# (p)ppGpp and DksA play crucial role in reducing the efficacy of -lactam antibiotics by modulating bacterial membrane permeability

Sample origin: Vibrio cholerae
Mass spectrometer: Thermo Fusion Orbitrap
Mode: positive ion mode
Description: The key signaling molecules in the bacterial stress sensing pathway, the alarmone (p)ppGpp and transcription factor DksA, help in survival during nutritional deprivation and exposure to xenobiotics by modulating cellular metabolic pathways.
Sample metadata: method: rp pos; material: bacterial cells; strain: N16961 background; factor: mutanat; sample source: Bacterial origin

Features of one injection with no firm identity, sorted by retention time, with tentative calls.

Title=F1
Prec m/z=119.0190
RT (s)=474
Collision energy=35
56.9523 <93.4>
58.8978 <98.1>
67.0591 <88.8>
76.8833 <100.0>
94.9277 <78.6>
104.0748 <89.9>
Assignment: Reads as inorganic or metal-containing ion.

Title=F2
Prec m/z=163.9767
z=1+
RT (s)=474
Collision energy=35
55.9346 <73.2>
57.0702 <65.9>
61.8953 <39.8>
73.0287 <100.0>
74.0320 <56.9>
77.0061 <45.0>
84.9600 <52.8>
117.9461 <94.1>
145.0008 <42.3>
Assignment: Reads as iron adduct ion (FeC3H8O4+).

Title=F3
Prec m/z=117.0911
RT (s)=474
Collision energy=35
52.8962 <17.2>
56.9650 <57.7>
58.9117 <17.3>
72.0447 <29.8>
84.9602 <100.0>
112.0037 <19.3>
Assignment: C6H13O2+; most likely C6H12O2 as [M+H]+. No structure assigned. Some main peaks are unassigned, so the spectrum may be mixed. The spectrum may be mixed.
